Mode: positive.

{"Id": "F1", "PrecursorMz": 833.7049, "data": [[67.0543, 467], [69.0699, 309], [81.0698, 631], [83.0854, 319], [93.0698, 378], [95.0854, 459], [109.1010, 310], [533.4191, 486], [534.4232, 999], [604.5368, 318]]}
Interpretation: Composition C51H94NO7+; not identified further. What was isolated is the M+1 isotope of that ion. Confidence 0.92. Collision energy 27.5.

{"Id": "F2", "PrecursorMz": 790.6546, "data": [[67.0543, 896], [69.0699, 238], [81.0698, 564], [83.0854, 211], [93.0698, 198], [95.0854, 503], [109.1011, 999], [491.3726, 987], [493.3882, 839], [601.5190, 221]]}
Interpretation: Ion C48H88NO7+, likely [M+NH4]+ of C48H84O7; structure open. Class: Glycerolipids. Confidence 0.96. Collision energy 27.5.
Fragment ions: m/z 601.5190 C39H69O4+ (loss of C9H19NO3) | m/z 493.3882 C30H53O5+ | m/z 491.3726 C30H51O5+ | m/z 109.1011 C8H13+ | m/z 95.0854 C7H11+ | m/z 93.0698 C7H9+ | m/z 83.0854 C6H11+ | m/z 81.0698 C6H9+ | m/z 69.0699 C5H9+ | m/z 67.0543 C5H7+

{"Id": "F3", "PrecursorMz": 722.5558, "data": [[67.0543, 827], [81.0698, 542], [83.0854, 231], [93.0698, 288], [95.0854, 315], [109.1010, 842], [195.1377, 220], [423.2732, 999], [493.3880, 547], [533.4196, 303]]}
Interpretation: Best ion formula, uncertain: C42H76NO8+. Collision energy 27.5.
Fragment ions: m/z 533.4196 C33H57O5+ (loss of C9H19NO3) | m/z 493.3880 C30H53O5+ | m/z 423.2732 C24H39O6+ | m/z 195.1377 C12H19O2+ | m/z 109.1010 C8H13+ | m/z 95.0854 C7H11+ | m/z 93.0698 C7H9+ | m/z 83.0854 C6H11+ | m/z 81.0698 C6H9+ | m/z 67.0543 C5H7+

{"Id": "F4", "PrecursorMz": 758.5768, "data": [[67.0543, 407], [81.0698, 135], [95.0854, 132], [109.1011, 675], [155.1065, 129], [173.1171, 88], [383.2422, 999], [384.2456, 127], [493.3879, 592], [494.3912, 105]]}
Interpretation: Best ion formula, uncertain: C42H80NO10+. Confidence 0.70. Collision energy 27.5.
Fragment ions: m/z 493.3879 C30H53O5+ | m/z 383.2422 C21H35O6+ | m/z 173.1171 C9H17O3+ | m/z 155.1065 C9H15O2+ | m/z 109.1011 C8H13+ | m/z 95.0854 C7H11+ | m/z 81.0698 C6H9+ | m/z 67.0543 C5H7+

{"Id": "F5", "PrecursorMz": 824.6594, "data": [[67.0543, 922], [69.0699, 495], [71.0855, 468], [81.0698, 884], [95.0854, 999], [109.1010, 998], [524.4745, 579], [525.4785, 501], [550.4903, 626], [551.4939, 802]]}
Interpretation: Best ion formula, uncertain: C48H90NO9+. Collision energy 27.5.
Fragment ions: m/z 109.1010 C8H13+ | m/z 95.0854 C7H11+ | m/z 81.0698 C6H9+ | m/z 71.0855 C5H11+ | m/z 69.0699 C5H9+ | m/z 67.0543 C5H7+

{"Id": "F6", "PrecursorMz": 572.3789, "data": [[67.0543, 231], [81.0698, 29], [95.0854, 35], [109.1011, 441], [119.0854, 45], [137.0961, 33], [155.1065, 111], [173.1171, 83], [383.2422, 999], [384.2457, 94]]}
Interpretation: Best ion formula, uncertain: C30H54NO9+. Collision energy 27.5.
Fragment ions: m/z 383.2422 C21H35O6+ (loss of C9H19NO3) | m/z 173.1171 C9H17O3+ | m/z 155.1065 C9H15O2+ | m/z 119.0854 C9H11+ | m/z 109.1011 C8H13+ | m/z 67.0543 C5H7+

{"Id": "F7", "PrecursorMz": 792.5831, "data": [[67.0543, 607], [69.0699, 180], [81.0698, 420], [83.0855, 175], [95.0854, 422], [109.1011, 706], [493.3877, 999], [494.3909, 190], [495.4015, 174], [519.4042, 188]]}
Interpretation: Low-mass fragments fit 109.1011 C8H13+, 95.0854 C7H11+, 83.0855 C6H11+, 81.0698 C6H9+, 69.0699 C5H9+, 67.0543 C5H7+. Formula: undetermined. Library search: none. Collision energy 27.5.

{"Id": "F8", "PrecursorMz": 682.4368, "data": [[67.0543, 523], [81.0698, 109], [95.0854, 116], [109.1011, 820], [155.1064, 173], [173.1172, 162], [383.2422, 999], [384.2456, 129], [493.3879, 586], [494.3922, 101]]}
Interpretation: Low-mass fragments fit 173.1172 C9H17O3+, 155.1064 C9H15O2+, 109.1011 C8H13+, 95.0854 C7H11+, 81.0698 C6H9+, 67.0543 C5H7+. Formula: undetermined. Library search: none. Collision energy 27.5.

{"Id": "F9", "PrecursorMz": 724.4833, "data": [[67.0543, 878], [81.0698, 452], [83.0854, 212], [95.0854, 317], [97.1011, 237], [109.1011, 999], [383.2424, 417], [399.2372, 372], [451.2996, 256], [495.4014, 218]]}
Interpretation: Low-mass fragments fit 109.1011 C8H13+, 97.1011 C7H13+, 95.0854 C7H11+, 83.0854 C6H11+, 81.0698 C6H9+, 67.0543 C5H7+. Formula: undetermined. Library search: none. Collision energy 27.5.

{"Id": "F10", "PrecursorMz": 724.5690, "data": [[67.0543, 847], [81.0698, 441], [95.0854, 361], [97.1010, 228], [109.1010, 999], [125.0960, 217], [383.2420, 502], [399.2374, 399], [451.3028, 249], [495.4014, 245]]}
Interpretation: Best ion formula, uncertain: C42H78NO8+. Collision energy 27.5.
Fragment ions: m/z 399.2374 C21H35O7+ | m/z 383.2420 C21H35O6+ | m/z 125.0960 C8H13O+ | m/z 109.1010 C8H13+ | m/z 97.1010 C7H13+ | m/z 95.0854 C7H11+ | m/z 81.0698 C6H9+ | m/z 67.0543 C5H7+

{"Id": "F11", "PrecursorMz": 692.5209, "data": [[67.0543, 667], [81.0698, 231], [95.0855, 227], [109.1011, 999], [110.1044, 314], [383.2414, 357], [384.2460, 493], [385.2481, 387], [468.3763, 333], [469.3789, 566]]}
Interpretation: Best ion formula, uncertain: C37H72NO10+. What was isolated is the M+2 isotope of that ion. Confidence 0.67. Collision energy 27.5.

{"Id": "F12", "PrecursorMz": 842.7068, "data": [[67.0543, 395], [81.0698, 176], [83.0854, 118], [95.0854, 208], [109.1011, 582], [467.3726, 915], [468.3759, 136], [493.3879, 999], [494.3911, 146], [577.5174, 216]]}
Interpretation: Low-mass fragments fit 109.1011 C8H13+, 95.0854 C7H11+, 83.0854 C6H11+, 81.0698 C6H9+, 67.0543 C5H7+. Formula: undetermined. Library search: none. Collision energy 27.5.

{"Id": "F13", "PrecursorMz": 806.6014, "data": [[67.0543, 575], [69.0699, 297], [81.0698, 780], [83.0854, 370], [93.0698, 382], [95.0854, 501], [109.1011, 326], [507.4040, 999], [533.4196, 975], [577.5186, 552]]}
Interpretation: Low-mass fragments fit 109.1011 C8H13+, 95.0854 C7H11+, 93.0698 C7H9+, 83.0854 C6H11+, 81.0698 C6H9+, 69.0699 C5H9+, 67.0543 C5H7+. Formula: undetermined. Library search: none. Collision energy 27.5.

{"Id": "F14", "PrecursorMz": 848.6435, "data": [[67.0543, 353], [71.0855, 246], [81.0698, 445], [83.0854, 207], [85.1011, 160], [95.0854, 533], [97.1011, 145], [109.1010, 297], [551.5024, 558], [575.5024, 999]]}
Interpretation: Low-mass fragments fit 109.1010 C8H13+, 97.1011 C7H13+, 95.0854 C7H11+, 85.1011 C6H13+, 83.0854 C6H11+, 81.0698 C6H9+, 71.0855 C5H11+, 67.0543 C5H7+. Formula: undetermined. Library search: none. Collision energy 27.5.

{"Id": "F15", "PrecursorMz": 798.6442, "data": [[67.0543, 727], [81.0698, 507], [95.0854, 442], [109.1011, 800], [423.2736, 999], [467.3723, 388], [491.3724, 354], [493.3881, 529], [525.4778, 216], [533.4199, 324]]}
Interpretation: Low-mass fragments fit 109.1011 C8H13+, 95.0854 C7H11+, 81.0698 C6H9+, 67.0543 C5H7+. Formula: undetermined. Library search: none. Collision energy 27.5.

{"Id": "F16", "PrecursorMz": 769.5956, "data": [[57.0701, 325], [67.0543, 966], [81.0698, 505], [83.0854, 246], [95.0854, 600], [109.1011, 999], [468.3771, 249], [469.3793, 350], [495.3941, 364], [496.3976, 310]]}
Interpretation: Best ion formula, uncertain: C46H82NaO7+. Collision energy 27.5.
Fragment ions: m/z 109.1011 C8H13+ | m/z 95.0854 C7H11+ | m/z 83.0854 C6H11+ | m/z 81.0698 C6H9+ | m/z 67.0543 C5H7+ | m/z 57.0701 C4H9+

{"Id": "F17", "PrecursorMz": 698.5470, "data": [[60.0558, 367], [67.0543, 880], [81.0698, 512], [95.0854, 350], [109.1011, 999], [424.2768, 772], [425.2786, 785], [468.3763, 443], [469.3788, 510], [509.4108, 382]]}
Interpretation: Best ion formula, uncertain: C40H77NO6P+. Collision energy 27.5.
Fragment ions: m/z 509.4108 C31H58O3P+ (loss of C9H19NO3) | m/z 469.3788 C28H54O3P+ | m/z 109.1011 C8H13+ | m/z 95.0854 C7H11+ | m/z 81.0698 C6H9+ | m/z 67.0543 C5H7+

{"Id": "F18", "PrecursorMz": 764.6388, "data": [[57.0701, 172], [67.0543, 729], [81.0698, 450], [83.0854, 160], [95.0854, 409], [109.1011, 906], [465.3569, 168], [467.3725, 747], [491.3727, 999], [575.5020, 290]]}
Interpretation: Best ion formula, uncertain: C46H86NO7+. Collision energy 27.5.
Fragment ions: m/z 575.5020 C37H67O4+ (loss of C9H19NO3) | m/z 491.3727 C30H51O5+ | m/z 467.3725 C28H51O5+ | m/z 465.3569 C28H49O5+ | m/z 109.1011 C8H13+ | m/z 95.0854 C7H11+ | m/z 83.0854 C6H11+ | m/z 81.0698 C6H9+ | m/z 67.0543 C5H7+ | m/z 57.0701 C4H9+

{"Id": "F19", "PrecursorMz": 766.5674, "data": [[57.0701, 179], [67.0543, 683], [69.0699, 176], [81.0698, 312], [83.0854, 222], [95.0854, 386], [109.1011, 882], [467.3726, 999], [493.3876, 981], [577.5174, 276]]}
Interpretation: Low-mass fragments fit 109.1011 C8H13+, 95.0854 C7H11+, 83.0854 C6H11+, 81.0698 C6H9+, 69.0699 C5H9+, 67.0543 C5H7+, 57.0701 C4H9+. Formula: undetermined. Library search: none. Collision energy 27.5.

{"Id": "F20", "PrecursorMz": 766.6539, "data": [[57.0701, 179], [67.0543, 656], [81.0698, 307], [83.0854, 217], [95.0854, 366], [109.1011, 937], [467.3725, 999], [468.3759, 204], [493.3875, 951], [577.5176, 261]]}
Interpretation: Best ion formula, uncertain: C46H88NO7+. Collision energy 27.5.
Fragment ions: m/z 577.5176 C37H69O4+ (loss of C9H19NO3) | m/z 493.3875 C30H53O5+ | m/z 467.3725 C28H51O5+ | m/z 109.1011 C8H13+ | m/z 95.0854 C7H11+ | m/z 83.0854 C6H11+ | m/z 81.0698 C6H9+ | m/z 67.0543 C5H7+ | m/z 57.0701 C4H9+

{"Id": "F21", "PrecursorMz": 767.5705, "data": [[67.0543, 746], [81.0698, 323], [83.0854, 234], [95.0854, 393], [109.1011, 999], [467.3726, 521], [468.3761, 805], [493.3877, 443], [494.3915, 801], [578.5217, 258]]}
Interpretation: Low-mass fragments fit 109.1011 C8H13+, 95.0854 C7H11+, 83.0854 C6H11+, 81.0698 C6H9+, 67.0543 C5H7+. Formula: undetermined. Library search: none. Collision energy 27.5.

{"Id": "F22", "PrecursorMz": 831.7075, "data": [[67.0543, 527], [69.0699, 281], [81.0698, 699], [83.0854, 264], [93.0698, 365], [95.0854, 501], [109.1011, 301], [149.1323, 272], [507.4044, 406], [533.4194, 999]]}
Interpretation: Low-mass fragments fit 149.1323 C11H17+, 109.1011 C8H13+, 95.0854 C7H11+, 93.0698 C7H9+, 83.0854 C6H11+, 81.0698 C6H9+, 69.0699 C5H9+, 67.0543 C5H7+. Formula: undetermined. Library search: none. Collision energy 27.5.

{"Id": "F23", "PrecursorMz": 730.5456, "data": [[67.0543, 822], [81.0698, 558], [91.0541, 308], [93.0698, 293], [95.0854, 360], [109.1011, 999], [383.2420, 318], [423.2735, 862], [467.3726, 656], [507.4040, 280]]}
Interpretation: Best ion formula, uncertain: C40H76NO10+. Confidence 0.69. Collision energy 27.5.
Fragment ions: m/z 507.4040 C31H55O5+ | m/z 467.3726 C28H51O5+ | m/z 383.2420 C21H35O6+ | m/z 109.1011 C8H13+ | m/z 95.0854 C7H11+ | m/z 93.0698 C7H9+ | m/z 91.0541 C7H7+ | m/z 81.0698 C6H9+ | m/z 67.0543 C5H7+

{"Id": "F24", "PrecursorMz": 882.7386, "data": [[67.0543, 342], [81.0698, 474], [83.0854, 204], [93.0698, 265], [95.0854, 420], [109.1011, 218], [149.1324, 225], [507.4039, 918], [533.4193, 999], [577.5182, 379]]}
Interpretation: Low-mass fragments fit 149.1324 C11H17+, 109.1011 C8H13+, 95.0854 C7H11+, 93.0698 C7H9+, 83.0854 C6H11+, 81.0698 C6H9+, 67.0543 C5H7+. Formula: undetermined. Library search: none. Collision energy 27.5.

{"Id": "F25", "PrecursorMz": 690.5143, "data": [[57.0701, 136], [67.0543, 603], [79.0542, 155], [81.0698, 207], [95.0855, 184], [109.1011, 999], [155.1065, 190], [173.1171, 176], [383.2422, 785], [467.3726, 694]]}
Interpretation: Best ion formula, uncertain: C37H72NO10+. Collision energy 27.5.
Fragment ions: m/z 467.3726 C28H51O5+ | m/z 173.1171 C9H17O3+ | m/z 155.1065 C9H15O2+ | m/z 109.1011 C8H13+ | m/z 95.0855 C7H11+ | m/z 81.0698 C6H9+ | m/z 79.0542 C6H7+ | m/z 67.0543 C5H7+ | m/z 57.0701 C4H9+

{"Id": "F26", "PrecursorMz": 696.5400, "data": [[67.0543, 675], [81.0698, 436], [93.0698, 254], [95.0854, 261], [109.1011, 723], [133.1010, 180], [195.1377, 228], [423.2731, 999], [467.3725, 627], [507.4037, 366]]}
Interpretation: Best ion formula, uncertain: C40H74NO8+. Collision energy 27.5.
Fragment ions: m/z 507.4037 C31H55O5+ (loss of C9H19NO3) | m/z 467.3725 C28H51O5+ | m/z 423.2731 C24H39O6+ | m/z 195.1377 C12H19O2+ | m/z 133.1010 C10H13+ | m/z 109.1011 C8H13+ | m/z 95.0854 C7H11+ | m/z 93.0698 C7H9+ | m/z 81.0698 C6H9+ | m/z 67.0543 C5H7+

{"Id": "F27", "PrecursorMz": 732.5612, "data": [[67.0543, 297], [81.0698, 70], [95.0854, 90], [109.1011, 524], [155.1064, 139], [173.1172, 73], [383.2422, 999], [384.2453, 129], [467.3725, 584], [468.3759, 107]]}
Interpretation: Ion C40H78NO10+, likely [M+NH4]+ of C40H74O10; structure open. Confidence 0.75. Collision energy 27.5.
Fragment ions: m/z 467.3725 C28H51O5+ | m/z 383.2422 C21H35O6+ | m/z 173.1172 C9H17O3+ | m/z 155.1064 C9H15O2+ | m/z 109.1011 C8H13+ | m/z 95.0854 C7H11+ | m/z 81.0698 C6H9+ | m/z 67.0543 C5H7+

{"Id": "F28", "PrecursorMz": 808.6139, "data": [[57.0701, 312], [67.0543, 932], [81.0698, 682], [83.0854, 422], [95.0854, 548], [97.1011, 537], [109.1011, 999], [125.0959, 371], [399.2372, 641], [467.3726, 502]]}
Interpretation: Low-mass fragments fit 125.0959 C8H13O+, 109.1011 C8H13+, 97.1011 C7H13+, 95.0854 C7H11+, 83.0854 C6H11+, 81.0698 C6H9+, 67.0543 C5H7+, 57.0701 C4H9+. Formula: undetermined. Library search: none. Collision energy 27.5.

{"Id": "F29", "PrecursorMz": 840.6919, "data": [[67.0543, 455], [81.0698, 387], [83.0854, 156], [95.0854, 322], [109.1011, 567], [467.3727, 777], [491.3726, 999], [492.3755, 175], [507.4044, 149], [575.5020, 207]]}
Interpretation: Low-mass fragments fit 109.1011 C8H13+, 95.0854 C7H11+, 83.0854 C6H11+, 81.0698 C6H9+, 67.0543 C5H7+. Formula: undetermined. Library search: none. Collision energy 27.5.

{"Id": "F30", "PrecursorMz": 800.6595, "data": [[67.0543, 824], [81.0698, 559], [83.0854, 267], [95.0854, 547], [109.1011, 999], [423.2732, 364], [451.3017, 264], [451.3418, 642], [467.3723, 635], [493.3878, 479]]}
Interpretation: Low-mass fragments fit 109.1011 C8H13+, 95.0854 C7H11+, 83.0854 C6H11+, 81.0698 C6H9+, 67.0543 C5H7+. Formula: undetermined. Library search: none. Collision energy 27.5.
